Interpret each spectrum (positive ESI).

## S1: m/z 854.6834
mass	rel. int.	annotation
105.0721	180
121.1021	106
131.0865	95	C10H11+
135.1176	235	C10H15+
147.1186	139
149.1324	136	C11H17+
159.1149	362
161.1259	122
163.1523	126
173.1327	155	C13H17+
175.1468	98
185.9179	96
189.1613	112
261.2224	109	C18H29O+
277.2178	140
291.2359	127
315.2252	110
319.2175	155
341.2434	137
369.2334	258
369.2510	281	C20H35NO5+•
387.2549	739
388.2560	153
389.2737	96
395.3662	150	C29H47+
396.3708	111
397.3810	999	C29H49+
398.3737	143
398.3941	138
405.2635	597	C24H37O5+
406.2718	203	C24H38O5+•
407.2624	124	C30H33N+•
407.2798	108	C24H39O5+
423.2363	135	C23H35O7+
423.2774	172	C27H37NO3+•
854.6915	129	C53H92NO7+ precursor
Call: The ion is C53H92NO7+. A better scan would help confirm this. Confidence 0.90. Retention 5.7 min. CE 20.

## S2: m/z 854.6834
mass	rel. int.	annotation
121.0948	281
131.0847	168	C10H11+
147.1171	346	C11H15+
149.1349	213
159.1159	167	C12H15+
161.1280	168
162.8956	164
165.0798	174
171.1160	196	C13H15+
173.1300	240
195.1159	150	C15H15+
199.1489	218	C15H19+
203.0981	186
277.2190	150
303.2335	172
313.2716	230
319.2166	166
341.2523	231
359.2574	213	C23H35O3+
369.2356	498
369.2510	259	C20H35NO5+•
371.2375	194	C27H31O+
371.2683	175
387.2498	999
388.2596	177	C24H36O4+•
395.3654	149	C29H47+
397.3847	993	C29H49+
398.3842	477
405.2473	239
405.2639	946	C24H37O5+
406.2592	171	C23H36NO5+
407.2663	265
407.2866	226
423.2740	390	C24H39O6+
424.2734	184
820.6555	181	C53H88O6+•
Call: Best ion formula, uncertain: C53H92NO7+. Confidence 0.75. Retention 5.7 min. CE 20.

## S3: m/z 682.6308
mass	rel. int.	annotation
109.1003	25
119.0830	27
123.1222	33
135.1180	22
149.1324	33
233.2306	23
250.2571	27
262.2170	21
262.2526	434	C18H32N+
263.2391	73
263.2512	79
263.2634	44
264.2684	28
280.2618	473
281.2555	29
281.2713	51
298.2680	104
298.2838	37
299.2775	78
316.2837	29
381.3812	26
384.3711	40
385.3819	24
426.4063	25
628.5930	58
628.6194	30
629.5959	50
646.5977	85
646.6206	123
647.6017	50
647.6361	30
664.6212	999	C42H82NO4+
665.6201	603
666.5908	21
666.6332	103
682.6252	291
Call: Ion C42H84NO5+, likely [M+H]+ of C42H83NO5; structure open. A better scan would help confirm this. Confidence 0.70. Retention 5.7 min. CE 20.

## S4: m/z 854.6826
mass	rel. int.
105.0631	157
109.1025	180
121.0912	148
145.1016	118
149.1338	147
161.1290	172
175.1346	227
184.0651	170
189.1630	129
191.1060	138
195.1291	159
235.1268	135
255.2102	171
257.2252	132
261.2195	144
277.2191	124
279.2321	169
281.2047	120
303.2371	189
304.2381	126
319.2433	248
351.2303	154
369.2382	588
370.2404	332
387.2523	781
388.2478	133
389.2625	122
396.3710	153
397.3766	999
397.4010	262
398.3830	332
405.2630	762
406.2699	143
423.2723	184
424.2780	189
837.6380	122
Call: The ion is C53H92NO7+. A better scan would help confirm this. Retention 5.7 min. CE 20.

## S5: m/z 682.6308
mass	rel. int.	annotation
105.0683	25
119.0875	36
133.1001	26
135.1162	43	C10H15+
161.1303	21
234.2306	26
245.2184	44
245.2310	101
250.2539	42	C17H32N+
262.2534	426	C18H32N+
263.2396	82
263.2595	53
280.2605	421
281.2375	44
281.2609	62
298.2453	30
298.2596	41
298.2784	100
299.2784	22
384.3820	72	C24H50NO2+
628.6209	23
646.6127	188	C42H80NO3+
647.5800	42
647.6147	73
664.5200	22
664.6225	999	C42H82NO4+
665.5809	58
665.6267	542
666.6244	161
682.6342	474	C42H84NO5+ precursor
Call: Ion C42H84NO5+, likely [M+H]+ of C42H83NO5; structure open. A better scan would help confirm this. Confidence 0.70. Retention 5.7 min. CE 20.

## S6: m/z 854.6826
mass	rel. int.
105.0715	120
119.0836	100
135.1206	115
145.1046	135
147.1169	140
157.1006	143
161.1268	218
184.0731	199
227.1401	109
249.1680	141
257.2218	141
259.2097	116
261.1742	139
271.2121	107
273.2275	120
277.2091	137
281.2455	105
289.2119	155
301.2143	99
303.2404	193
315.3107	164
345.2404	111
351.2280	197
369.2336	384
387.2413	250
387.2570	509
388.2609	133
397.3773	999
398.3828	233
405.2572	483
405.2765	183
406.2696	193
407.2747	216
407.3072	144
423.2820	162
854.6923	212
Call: The ion is C53H92NO7+. A better scan would help confirm this. Retention 5.7 min. CE 20.

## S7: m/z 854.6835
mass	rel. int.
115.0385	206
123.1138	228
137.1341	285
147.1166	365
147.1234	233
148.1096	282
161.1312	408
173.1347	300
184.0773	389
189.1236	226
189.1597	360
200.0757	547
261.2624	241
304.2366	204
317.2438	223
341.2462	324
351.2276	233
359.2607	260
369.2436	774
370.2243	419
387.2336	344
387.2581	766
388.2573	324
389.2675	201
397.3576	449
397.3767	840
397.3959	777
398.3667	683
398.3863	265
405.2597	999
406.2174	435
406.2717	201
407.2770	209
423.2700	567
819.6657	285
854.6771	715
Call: Low-mass fragments fit 147.1234 C5H15N4O+, 147.1166 C11H15+, 115.0385 C5H7O3+. Retention 5.7 min. CE 20.

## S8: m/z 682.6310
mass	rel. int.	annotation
107.0870	38
109.1014	28
124.1047	41
133.1026	35
149.1328	25
183.1166	25
245.2153	38
245.2354	67
250.2458	43
250.2622	26
262.2418	304
262.2527	283	C18H32N+
263.2403	91
263.2633	46
269.2681	43
280.2612	331
281.2556	61
281.2653	148
298.2657	93
298.2818	106
316.2834	26
384.3797	76
411.7203	34
427.3316	33
575.4114	26
628.6143	62
628.6317	30
646.5776	79
646.6162	145	C42H80NO3+
647.5962	33
664.5985	435
664.6252	999	C42H82NO4+
665.6182	481
666.6070	40
666.6412	81
682.6313	508	C42H84NO5+ precursor
Call: Ion C42H84NO5+, likely [M+H]+ of C42H83NO5; structure open. A better scan would help confirm this. Confidence 0.70. Retention 5.7 min. CE 20.

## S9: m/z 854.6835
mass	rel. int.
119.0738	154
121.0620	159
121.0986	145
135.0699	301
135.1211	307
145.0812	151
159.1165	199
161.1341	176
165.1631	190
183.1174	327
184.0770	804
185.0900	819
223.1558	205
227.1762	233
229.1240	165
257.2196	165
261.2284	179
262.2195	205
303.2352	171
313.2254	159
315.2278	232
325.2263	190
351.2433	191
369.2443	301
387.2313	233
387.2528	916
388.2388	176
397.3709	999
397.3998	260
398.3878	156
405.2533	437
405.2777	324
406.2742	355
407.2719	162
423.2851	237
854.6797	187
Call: Low-mass fragments fit 165.1631 C12H21+, 159.1165 C12H15+. Retention 5.7 min. CE 20.

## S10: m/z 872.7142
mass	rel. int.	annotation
135.1155	23
245.2241	42
262.2506	189
263.2388	61
280.2599	223
280.2863	58
281.2720	84
298.2637	42
298.2772	51
412.4108	62
454.4206	25
533.2563	34
593.2703	154
594.2707	46
656.6343	21
674.6423	147	C44H84NO3+
675.6484	69
676.6343	31
689.5889	26
692.6555	912	C44H86NO4+
693.6552	415	C48H85O2+
694.6524	111	C47H84NO2+
710.6621	999
711.6649	592	C48H87O3+
712.6718	86
826.6134	23
Call: The ion is C50H98NO10+. Likely class: Sphingolipids. Confidence 0.99. Retention 5.8 min. CE 20.

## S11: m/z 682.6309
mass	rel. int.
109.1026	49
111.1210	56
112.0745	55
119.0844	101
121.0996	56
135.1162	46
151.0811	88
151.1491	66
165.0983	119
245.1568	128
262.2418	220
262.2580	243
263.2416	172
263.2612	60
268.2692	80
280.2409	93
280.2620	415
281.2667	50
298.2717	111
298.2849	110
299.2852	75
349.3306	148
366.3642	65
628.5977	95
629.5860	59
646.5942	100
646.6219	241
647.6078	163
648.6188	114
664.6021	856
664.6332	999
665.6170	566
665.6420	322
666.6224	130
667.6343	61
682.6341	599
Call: The ion is C42H84NO5+. A better scan would help confirm this. Some main peaks are unassigned, so the spectrum may be mixed. Retention 5.8 min. CE 20.

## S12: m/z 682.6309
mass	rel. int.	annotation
100.0824	146
109.0701	28
109.1027	54
111.0811	25
117.0731	25
123.1225	30
161.1364	30
165.0827	130
165.0903	123	C10H13O2+
171.1875	34
219.2164	46
235.2763	26
247.2387	28
257.1710	38
262.1238	26
262.2385	52	C14H32NO3+
262.2590	45
263.2450	38
280.2651	538
298.2670	57
299.2648	82
299.2856	140
316.2822	38
384.3848	52	C24H50NO2+
385.3715	86
392.3805	76
408.5038	32
427.4134	42	C27H55O3+
518.4670	31
629.6042	42
646.6161	144	C42H80NO3+
647.6272	57
664.6226	999	C42H82NO4+
665.6161	305
666.6269	58
682.6335	272	C42H84NO5+ precursor
Call: Ion C42H84NO5+, likely [M+H]+ of C42H83NO5; structure open. Likely class: Sphingolipids. Confidence 0.75. Retention 5.8 min. CE 20.

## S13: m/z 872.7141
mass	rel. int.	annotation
245.2220	37
262.2528	213	C18H32N+
263.2345	36
263.2537	43
280.2613	181
281.2636	64
298.2712	68
298.2863	23
412.4057	48
533.2492	94
534.2465	28
592.2426	35
592.2719	60
593.2767	97
594.2800	47
656.6279	22
674.6445	137	C44H84NO3+
675.6516	35
676.6448	25
692.6522	798	C44H86NO4+
693.6284	151
693.6564	475	C48H85O2+
694.6610	69
710.6068	66
710.6610	999
711.6653	583	C48H87O3+
712.6715	80
Call: The ion is C50H98NO10+. Confidence 0.99. Retention 5.8 min. CE 20.

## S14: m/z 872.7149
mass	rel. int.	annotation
245.2249	39
250.2524	20
262.2331	53
262.2535	124	C18H32N+
263.2522	75
264.2374	36
280.2639	165	C18H34NO+
298.2780	45
412.4109	20
413.4080	26
468.4381	23
533.2440	59
533.2728	61
534.2514	76
592.2697	61
593.2614	97
593.2999	45
594.2751	140
656.6456	26
674.6522	120
675.6523	41
688.6130	67
692.5659	24
692.6509	733
693.6542	425	C48H85O2+
694.6626	89
710.5956	29
710.6580	999	C48H86O3+•
711.6656	458	C48H87O3+
712.6723	80
Call: Ion C50H98NO10+, likely [M+H]+ of C50H97NO10; structure open. Likely class: Sphingolipids. A better scan would help confirm this. Confidence 0.86. Retention 5.8 min. CE 20.

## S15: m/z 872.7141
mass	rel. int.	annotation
127.1107	29
184.1549	37
262.2485	98
263.2216	47	C14H31O4+
263.2475	44
263.2608	61
264.2343	36
280.2616	238
281.2687	65
298.2785	60
316.2823	36
533.2401	50
533.2681	67
534.2495	82
581.7179	49
592.2593	57
592.2870	25
593.2094	25
593.2641	218
593.2943	91
594.2799	178
595.2567	29
674.6404	98
674.6721	57
675.6210	182
687.6237	77
688.6038	33
692.6461	805	C48H84O2+•
693.6228	125
693.6611	359
694.6437	40
710.6641	999	C44H88NO5+
711.6451	198
711.6774	366
712.6467	42
712.6785	47
Call: Ion C50H98NO10+, likely [M+H]+ of C50H97NO10; structure open. Likely class: Sphingolipids. A better scan would help confirm this. Confidence 0.92. Retention 5.8 min. CE 20.

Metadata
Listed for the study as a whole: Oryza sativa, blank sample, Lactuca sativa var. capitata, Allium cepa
MS platform: Waters Xevo G2 Q-Tof
Sample metadata: tissue: leaf, stem; cultivar: Katsura ooshirouri; growth med: soil (promix and vermiculite)
Title: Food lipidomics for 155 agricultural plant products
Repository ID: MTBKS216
